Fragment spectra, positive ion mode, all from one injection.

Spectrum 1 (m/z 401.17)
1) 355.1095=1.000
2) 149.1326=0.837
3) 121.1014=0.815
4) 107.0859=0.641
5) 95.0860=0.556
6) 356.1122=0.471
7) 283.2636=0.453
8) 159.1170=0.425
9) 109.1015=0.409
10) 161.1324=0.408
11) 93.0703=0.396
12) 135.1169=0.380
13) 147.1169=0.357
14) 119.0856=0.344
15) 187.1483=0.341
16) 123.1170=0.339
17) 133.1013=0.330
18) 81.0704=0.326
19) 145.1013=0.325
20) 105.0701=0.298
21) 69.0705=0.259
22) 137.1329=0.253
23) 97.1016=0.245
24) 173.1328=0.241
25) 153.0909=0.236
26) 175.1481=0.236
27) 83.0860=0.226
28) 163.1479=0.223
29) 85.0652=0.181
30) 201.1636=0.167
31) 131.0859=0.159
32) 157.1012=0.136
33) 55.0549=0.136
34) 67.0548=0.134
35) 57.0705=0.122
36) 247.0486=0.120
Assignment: Small ions: 173.1328 C13H17+, 163.1479 C12H19+, 161.1324 C12H17+, 159.1170 C12H15+, 157.1012 C12H13+, 149.1326 C11H17+, 147.1169 C11H15+, 145.1013 C11H13+, 137.1329 C10H17+, 135.1169 C10H15+, 133.1013 C10H13+, 131.0859 C10H11+, 123.1170 C9H15+, 119.0856 C9H11+, 109.1015 C8H13+, 107.0859 C8H11+, 105.0701 C8H9+, 97.1016 C7H13+, 95.0860 C7H11+, 93.0703 C7H9+, 85.0652 C5H9O+, 83.0860 C6H11+, 81.0704 C6H9+, 69.0705 C5H9+, 67.0548 C5H7+, 57.0705 C4H9+. No confident formula. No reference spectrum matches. tR 6.2 min.

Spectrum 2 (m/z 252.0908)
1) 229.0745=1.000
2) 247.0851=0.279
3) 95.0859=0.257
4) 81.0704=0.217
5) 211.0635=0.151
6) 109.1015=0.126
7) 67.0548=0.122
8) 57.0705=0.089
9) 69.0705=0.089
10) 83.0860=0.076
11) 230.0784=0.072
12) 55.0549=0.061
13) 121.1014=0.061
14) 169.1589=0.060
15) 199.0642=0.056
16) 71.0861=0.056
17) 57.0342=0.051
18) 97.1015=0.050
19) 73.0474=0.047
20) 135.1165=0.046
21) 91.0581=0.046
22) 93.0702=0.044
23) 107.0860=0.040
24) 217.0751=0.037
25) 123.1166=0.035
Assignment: Small ions: 109.1015 C8H13+, 97.1015 C7H13+, 95.0859 C7H11+, 83.0860 C6H11+, 81.0704 C6H9+, 71.0861 C5H11+, 69.0705 C5H9+, 67.0548 C5H7+. No confident formula. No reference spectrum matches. tR 6.3 min.

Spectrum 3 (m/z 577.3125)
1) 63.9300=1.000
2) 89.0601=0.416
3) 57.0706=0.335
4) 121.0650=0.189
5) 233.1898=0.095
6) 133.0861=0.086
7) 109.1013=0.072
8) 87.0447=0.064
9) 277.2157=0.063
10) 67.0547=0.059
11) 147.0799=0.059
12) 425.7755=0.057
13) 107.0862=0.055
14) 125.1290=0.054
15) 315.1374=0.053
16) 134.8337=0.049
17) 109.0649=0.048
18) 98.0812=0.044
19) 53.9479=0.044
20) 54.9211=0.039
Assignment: Small ions: 133.0861 C6H13O3+, 121.0650 C8H9O+, 109.1013 C8H13+, 107.0862 C8H11+, 89.0601 C4H9O2+, 87.0447 C4H7O2+, 67.0547 C5H7+. Commonly read as 89.0601 (polyethylene glycol unit), though other structures fit. No confident formula. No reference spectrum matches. tR 6.0 min.

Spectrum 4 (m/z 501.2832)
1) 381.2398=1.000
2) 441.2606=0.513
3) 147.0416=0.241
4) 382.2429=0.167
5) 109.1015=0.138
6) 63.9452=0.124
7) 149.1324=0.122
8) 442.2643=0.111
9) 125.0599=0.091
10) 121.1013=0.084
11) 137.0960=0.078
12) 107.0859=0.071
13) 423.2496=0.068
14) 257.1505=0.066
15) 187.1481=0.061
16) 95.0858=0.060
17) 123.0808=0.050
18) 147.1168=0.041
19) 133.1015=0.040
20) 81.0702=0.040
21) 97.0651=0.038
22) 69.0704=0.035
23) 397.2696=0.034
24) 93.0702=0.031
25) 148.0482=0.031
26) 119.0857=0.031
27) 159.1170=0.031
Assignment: Small ions: 149.1324 C11H17+, 137.0960 C9H13O+, 125.0599 C7H9O2+, 123.0808 C8H11O+, 109.1015 C8H13+, 107.0859 C8H11+, 95.0858 C7H11+. No confident formula. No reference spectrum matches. tR 6.0 min.

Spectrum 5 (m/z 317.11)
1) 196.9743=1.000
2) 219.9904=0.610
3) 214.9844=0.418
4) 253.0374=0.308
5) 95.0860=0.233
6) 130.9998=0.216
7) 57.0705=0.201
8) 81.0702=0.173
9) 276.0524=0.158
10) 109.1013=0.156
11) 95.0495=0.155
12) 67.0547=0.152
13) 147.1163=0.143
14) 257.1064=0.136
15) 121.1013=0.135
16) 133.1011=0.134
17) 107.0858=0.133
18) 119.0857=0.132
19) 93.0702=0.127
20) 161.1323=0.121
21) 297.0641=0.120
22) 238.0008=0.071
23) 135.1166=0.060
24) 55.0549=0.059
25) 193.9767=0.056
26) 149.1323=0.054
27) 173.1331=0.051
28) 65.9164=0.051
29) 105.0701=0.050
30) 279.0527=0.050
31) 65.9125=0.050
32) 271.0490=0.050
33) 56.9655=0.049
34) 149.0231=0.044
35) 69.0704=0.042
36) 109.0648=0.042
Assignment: Small ions: 135.1166 C10H15+, 133.1011 C10H13+, 119.0857 C9H11+, 109.1013 C8H13+, 107.0858 C8H11+, 105.0701 C8H9+, 95.0860 C7H11+, 95.0495 C6H7O+, 93.0702 C7H9+, 81.0702 C6H9+, 67.0547 C5H7+, 57.0705 C4H9+. No confident formula. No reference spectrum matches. tR 6.1 min.

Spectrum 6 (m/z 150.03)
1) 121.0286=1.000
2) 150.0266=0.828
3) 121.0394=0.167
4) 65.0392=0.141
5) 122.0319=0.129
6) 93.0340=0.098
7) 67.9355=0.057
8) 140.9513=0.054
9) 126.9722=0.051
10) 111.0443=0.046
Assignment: Small ions: 93.0340 C6H5O+. No confident formula. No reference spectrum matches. tR 6.1 min.

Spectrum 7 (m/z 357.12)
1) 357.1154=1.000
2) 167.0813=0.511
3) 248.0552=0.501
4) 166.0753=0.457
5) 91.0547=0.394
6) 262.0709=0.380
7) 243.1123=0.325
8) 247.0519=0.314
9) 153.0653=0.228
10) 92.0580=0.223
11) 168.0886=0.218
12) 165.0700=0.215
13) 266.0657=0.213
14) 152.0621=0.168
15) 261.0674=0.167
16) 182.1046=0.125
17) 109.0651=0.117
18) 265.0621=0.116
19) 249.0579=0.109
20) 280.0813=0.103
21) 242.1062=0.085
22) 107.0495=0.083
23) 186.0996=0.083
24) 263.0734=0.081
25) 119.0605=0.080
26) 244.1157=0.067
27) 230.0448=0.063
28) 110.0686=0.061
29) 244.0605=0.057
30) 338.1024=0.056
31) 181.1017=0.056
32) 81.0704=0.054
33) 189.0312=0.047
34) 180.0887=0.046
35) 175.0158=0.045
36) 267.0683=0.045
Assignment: Small ions: 168.0886 C6H10N5O+, 167.0813 C8H11N2O2+, 119.0605 C7H7N2+, 109.0651 C7H9O+, 107.0495 C7H7O+, 91.0547 C7H7+, 81.0704 C6H9+. Commonly read as 91.0547 (benzyl or tropylium), though other structures fit. No confident formula. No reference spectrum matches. tR 6.2 min.

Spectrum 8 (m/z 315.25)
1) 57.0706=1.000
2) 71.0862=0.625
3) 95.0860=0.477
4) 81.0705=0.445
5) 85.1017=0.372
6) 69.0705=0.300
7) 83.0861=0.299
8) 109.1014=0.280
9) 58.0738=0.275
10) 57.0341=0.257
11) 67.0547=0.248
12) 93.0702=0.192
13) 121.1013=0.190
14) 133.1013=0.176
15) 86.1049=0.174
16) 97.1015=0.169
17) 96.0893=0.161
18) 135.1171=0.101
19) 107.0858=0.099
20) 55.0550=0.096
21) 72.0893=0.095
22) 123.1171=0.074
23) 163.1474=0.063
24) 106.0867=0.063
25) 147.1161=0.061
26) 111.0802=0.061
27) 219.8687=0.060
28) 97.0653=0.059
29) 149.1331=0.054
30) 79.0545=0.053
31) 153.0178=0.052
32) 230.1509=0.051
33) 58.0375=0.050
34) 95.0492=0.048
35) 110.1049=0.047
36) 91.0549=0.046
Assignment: Small ions: 111.0802 C7H11O+, 109.1014 C8H13+, 107.0858 C8H11+, 106.0867 C4H12NO2+, 97.1015 C7H13+, 97.0653 C6H9O+, 95.0860 C7H11+, 93.0702 C7H9+, 85.1017 C6H13+, 83.0861 C6H11+, 81.0705 C6H9+, 79.0545 C6H7+, 71.0862 C5H11+, 69.0705 C5H9+, 67.0547 C5H7+, 57.0341 C3H5O+. No confident formula. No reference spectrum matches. tR 6.0 min.

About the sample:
Sample origin: Euphorbiaceae
Acquired on: Q-Exactive Plus
Preparation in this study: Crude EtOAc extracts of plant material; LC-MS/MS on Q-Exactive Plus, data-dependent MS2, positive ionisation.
Material: plant crude extract
Method: Q-Exactive Plus, ddMS2, positive mode
Setting: New Caledonia
Extract: ethyl acetate
Project: New Caledonian Euphorbiaceae part2
Repository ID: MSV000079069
